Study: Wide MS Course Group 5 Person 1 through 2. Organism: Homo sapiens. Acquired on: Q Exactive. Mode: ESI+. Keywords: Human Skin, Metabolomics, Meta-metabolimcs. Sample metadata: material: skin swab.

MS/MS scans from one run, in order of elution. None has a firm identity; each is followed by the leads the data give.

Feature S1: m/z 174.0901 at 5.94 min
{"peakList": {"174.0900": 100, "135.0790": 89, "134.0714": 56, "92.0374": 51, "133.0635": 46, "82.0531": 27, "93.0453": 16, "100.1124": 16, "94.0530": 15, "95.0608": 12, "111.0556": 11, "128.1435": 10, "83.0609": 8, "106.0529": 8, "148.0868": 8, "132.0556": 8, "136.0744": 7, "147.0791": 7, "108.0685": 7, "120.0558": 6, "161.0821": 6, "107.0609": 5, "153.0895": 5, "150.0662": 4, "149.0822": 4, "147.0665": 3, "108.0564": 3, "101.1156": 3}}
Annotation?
Small ions: 134.0714 C7H8N3+, 132.0556 C7H6N3+, 120.0558 C6H6N3+, 107.0609 C6H7N2+.

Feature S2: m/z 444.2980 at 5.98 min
{"peakList": {"89.0602": [100, "C4H9O2+"], "151.0965": [92, "C6H15O4+"], "347.3154": [79, "C20H43O4+"], "359.0281": 74, "91.0579": [46, "C4H11S+"], "133.0862": [35, "C6H13O3+"], "183.0416": 29, "167.0554": [28, "C5H11O6+"], "427.3564": 24, "155.0103": 23, "360.0282": 20, "85.1026": 18, "348.3191": 18, "123.0806": 13, "95.0862": [11, "C7H11+"], "225.0467": 9, "152.1018": 9, "343.0028": 9, "81.0714": 8, "149.0468": 8, "109.1029": 8, "98.9857": 8, "429.0954": 7, "83.0870": 6, "191.1095": [6, "C9H19O2S+"], "428.3677": 6, "169.0884": 6, "123.1184": 6}}
Which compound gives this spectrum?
[M+NH4]+ of C20H42O7S; a weak lead is 2-[2-(2-tetradecoxyethoxy)ethoxy]ethyl hydrogen sulfate, CCCCCCCCCCCCCCOCCOCCOCCOS(=O)(=O)O or something close to it. Estimated probability 0.53.
Candidates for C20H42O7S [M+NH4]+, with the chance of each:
- 2-[2-(2-tetradecoxyethoxy)ethoxy]ethyl hydrogen sulfate, CCCCCCCCCCCCCCOCCOCCOCCOS(=O)(=O)O (53%)
- other (47%)

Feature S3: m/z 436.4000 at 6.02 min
{"peakList": {"89.0602": 100, "133.0861": 54, "149.0235": 31, "421.3521": 29, "169.0258": 28, "195.1228": [23, "C8H19O5+"], "239.1485": 23, "85.1017": [20, "C6H13+"], "311.2575": 16, "391.3416": [16, "C22H47O5+"], "325.2735": 15, "177.1119": 15, "183.0422": 14, "113.0012": 13, "81.0712": 11, "155.0125": 10, "419.3817": 9, "97.1023": 8, "83.0868": 7, "95.0865": [7, "C7H11+"], "436.4040": [5, "C24H54NO5+ precursor"], "135.1187": 4, "151.0978": 4, "107.0713": [4, "C4H11O3+"], "109.1023": [4, "C8H13+"], "121.1021": 4, "93.0707": 4, "331.1852": 4}}
Which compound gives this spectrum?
[M+NH4]+ of C24H50O5; a weak lead is 2-[2-[2-(2-hexadecoxyethoxy)ethoxy]ethoxy]ethanol, CCCCCCCCCCCCCCCCOCCOCCOCCOCCO or something close to it. Estimated probability 0.51.
Candidates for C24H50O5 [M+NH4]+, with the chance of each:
- 2-[2-[2-(2-hexadecoxyethoxy)ethoxy]ethoxy]ethanol, CCCCCCCCCCCCCCCCOCCOCCOCCOCCO (45%)
- other (55%)

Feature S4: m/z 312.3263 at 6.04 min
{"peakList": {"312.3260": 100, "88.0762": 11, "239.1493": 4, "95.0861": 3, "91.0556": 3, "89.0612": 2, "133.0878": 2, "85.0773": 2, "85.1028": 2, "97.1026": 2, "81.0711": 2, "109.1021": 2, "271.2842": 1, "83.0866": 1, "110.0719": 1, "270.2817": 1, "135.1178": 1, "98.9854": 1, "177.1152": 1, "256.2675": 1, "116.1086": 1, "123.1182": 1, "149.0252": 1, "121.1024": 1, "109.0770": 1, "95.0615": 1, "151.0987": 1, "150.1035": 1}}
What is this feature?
Likely formula C20H41NO ([M+H]+, ion C20H42NO+).

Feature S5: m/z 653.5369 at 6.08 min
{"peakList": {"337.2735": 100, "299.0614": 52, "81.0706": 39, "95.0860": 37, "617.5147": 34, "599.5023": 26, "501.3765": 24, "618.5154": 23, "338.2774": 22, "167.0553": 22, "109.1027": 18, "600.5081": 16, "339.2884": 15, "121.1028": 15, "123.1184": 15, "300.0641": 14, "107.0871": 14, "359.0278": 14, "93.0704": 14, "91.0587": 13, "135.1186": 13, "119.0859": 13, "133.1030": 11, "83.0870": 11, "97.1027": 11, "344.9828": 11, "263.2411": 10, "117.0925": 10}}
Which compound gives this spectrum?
Best ion formula, uncertain: C39H73O7+. This scan alone may not settle the call.

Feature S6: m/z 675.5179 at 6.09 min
{"peakList": {"675.5178": [100, "C39H72NaO7+ precursor"], "321.2400": [17, "C18H34NaO3+"], "377.2661": [15, "C21H38NaO4+"], "117.0926": 12, "89.0603": 9, "133.0863": 8, "115.0757": [6, "C6H11O2+"], "87.0446": [6, "C4H7O2+"], "175.1356": 6, "322.2482": 5, "81.0712": 4, "99.0819": 4, "226.9029": 4, "95.0868": 4, "157.1240": 3, "108.0872": 2, "299.0655": 2, "85.0774": 2, "378.2761": 2, "101.0973": 2, "233.1778": 1, "107.0868": 1, "109.1024": 1, "447.3548": 1, "97.1021": [1, "C7H13+"], "549.5740": 1, "83.0866": 1, "416.4258": 1}}
Identity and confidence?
Best ion formula, uncertain: C39H72NaO7+.

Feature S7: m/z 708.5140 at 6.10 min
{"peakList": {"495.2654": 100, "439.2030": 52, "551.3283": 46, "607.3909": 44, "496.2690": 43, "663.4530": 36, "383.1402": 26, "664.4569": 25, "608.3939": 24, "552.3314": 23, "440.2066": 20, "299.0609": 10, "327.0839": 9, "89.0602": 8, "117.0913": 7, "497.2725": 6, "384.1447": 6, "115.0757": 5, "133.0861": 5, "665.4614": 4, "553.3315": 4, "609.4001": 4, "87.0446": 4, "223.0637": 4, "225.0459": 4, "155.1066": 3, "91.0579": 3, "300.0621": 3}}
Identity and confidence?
Small ions: 117.0913 C6H13O2+, 89.0602 C4H9O2+.

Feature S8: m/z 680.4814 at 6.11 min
{"peakList": {"495.2656": [100, "C30H40O4P+"], "439.2030": [55, "C26H32O4P+"], "551.3281": [49, "C34H48O4P+"], "607.3904": [46, "C38H56O4P+"], "496.2690": 34, "663.4533": [30, "C42H64O4P+"], "383.1405": [28, "C22H24O4P+"], "608.3936": 24, "552.3317": 21, "440.2057": 19, "664.4564": 19, "117.0913": 17, "87.0446": 15, "115.0757": 12, "299.0612": 11, "327.0782": [9, "C18H16O4P+"], "384.1432": 8, "89.0603": 7, "175.1332": 7, "133.0859": 6, "233.1741": 5, "497.2731": 5, "495.1994": 4, "609.4089": [4, "C38H58O4P+"], "99.0818": 4, "157.1238": 3, "553.3392": 3}}
Which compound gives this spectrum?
Likely Tris(2,4-di-tert-butylphenyl)phosphate, CC(C)(C)c1ccc(OP(=O)(Oc2ccc(C(C)(C)C)cc2C(C)(C)C)Oc2ccc(C(C)(C)C)cc2C(C)(C)C)c(C(C)(C)C)c1 (C42H63O4P, [M+NH4]+). Estimated probability 0.83.
Candidates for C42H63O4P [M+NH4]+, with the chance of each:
- Tris(2,4-di-tert-butylphenyl)phosphate, CC(C)(C)c1ccc(OP(=O)(Oc2ccc(C(C)(C)C)cc2C(C)(C)C)Oc2ccc(C(C)(C)C)cc2C(C)(C)C)c(C(C)(C)C)c1 (83%)
- other (17%)

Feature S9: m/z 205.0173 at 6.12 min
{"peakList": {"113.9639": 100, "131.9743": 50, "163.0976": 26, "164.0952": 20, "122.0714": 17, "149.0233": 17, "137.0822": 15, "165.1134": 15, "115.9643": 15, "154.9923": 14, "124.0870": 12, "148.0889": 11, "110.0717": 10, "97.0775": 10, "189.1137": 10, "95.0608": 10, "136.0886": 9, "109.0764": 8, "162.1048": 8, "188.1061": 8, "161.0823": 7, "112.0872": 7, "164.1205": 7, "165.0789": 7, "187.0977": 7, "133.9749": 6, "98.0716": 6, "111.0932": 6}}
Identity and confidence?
Probably not a sample metabolite as such: iron adduct ion, FeC7H9N4+. This scan alone may not settle the call. Estimated probability 0.75.

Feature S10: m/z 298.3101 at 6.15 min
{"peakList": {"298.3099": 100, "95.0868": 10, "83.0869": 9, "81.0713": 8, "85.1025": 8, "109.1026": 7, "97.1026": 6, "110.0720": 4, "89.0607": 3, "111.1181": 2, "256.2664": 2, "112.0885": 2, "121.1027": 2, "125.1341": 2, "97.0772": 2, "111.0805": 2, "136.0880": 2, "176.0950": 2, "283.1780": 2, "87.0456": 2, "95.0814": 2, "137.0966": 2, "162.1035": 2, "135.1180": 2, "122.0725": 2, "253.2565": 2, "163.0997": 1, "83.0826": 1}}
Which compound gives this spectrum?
Best ion formula, uncertain: C19H40NO+.

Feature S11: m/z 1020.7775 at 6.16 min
{"peakList": {"173.1536": [100, "C10H21O2+"], "115.1121": [78, "C7H15O+"], "117.0913": [60, "C6H13O2+"], "87.0450": [10, "C4H7O2+"], "174.1587": 9, "231.1979": 8, "435.9739": 7, "335.9786": 7, "951.4521": 7, "101.0972": 7, "453.5447": 7, "401.0724": 7, "99.0817": 6, "284.9207": 6, "112.0896": 5, "89.0609": 5, "75.0121": 5}}
Which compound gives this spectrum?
Best ion formula, uncertain: C52H110NO17+. Estimated probability 0.64.
Candidates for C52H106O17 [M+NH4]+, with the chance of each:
- CCCCOCC(C)OCC(C)OCC(C)OCC(C)OCC(C)OCC(C)OCC(C)OCC(C)OCC(C)OCC(C)OCC(C)OCC(C)OCC(C)OCC(C)OCC(C)OCC(C)O (48%)
- other (52%)

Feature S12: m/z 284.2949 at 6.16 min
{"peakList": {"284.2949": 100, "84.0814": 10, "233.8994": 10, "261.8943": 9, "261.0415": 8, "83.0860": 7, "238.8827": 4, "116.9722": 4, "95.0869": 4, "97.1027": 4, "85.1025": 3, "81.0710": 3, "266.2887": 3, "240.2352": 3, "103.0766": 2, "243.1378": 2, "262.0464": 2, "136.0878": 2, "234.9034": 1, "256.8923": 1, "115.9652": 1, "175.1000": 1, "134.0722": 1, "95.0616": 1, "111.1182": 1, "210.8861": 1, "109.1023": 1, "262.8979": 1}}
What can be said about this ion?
Likely formula C18H37NO ([M+H]+, ion C18H38NO+).

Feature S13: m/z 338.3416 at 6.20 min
{"peakList": {"338.3413": [100, "C22H44NO+ precursor"], "83.0861": [60, "C6H11+"], "97.1015": [50, "C7H13+"], "95.0859": [35, "C7H11+"], "81.0705": [32, "C6H9+"], "321.3143": [29, "C22H41O+"], "121.1013": 27, "109.1015": [27, "C8H13+"], "303.3041": [27, "C22H39+"], "135.1169": [26, "C10H15+"], "111.1171": [26, "C8H15+"], "149.1345": 20, "114.0917": [18, "C6H12NO+"], "100.0761": [17, "C5H10NO+"], "107.0859": [15, "C8H11+"], "123.1185": 15, "85.1016": [15, "C6H13+"], "111.0807": [14, "C7H11O+"], "128.1085": 13, "93.0705": [12, "C7H9+"], "163.1483": [11, "C12H19+"], "97.0661": 10, "322.3232": 10, "125.0977": 10, "298.3145": 9, "125.1339": 8, "86.0614": 8, "137.1342": 8}}
What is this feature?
Likely formula C22H43NO ([M+H]+, ion C22H44NO+). Class: Fatty Acyls. Estimated probability 0.97.

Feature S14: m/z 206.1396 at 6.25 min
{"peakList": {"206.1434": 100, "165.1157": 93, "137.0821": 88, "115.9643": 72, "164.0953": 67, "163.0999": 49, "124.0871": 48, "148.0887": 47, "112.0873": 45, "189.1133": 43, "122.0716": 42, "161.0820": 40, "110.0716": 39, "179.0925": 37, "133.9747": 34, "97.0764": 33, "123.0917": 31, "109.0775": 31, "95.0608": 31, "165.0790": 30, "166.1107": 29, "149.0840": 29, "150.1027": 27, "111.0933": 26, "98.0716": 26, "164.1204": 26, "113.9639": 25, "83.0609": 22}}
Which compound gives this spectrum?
Losses from the precursor: NH3 to 189.1133, C2H7N to 161.0820. Small ions: 150.1027 C8H12N3+, 124.0871 C6H10N3+, 97.0764 C5H9N2+, 95.0608 C5H7N2+, 83.0609 C4H7N2+.

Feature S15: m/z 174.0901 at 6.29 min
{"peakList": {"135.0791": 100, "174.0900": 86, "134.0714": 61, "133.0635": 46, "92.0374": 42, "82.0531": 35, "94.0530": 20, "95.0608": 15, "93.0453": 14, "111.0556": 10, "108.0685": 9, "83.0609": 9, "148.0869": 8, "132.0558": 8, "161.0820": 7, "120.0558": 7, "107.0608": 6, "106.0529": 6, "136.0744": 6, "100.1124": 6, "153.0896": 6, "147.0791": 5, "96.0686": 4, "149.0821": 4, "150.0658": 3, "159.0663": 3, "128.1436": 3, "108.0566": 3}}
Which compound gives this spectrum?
Small ions: 134.0714 C7H8N3+, 132.0558 C7H6N3+, 120.0558 C6H6N3+, 107.0608 C6H7N2+.
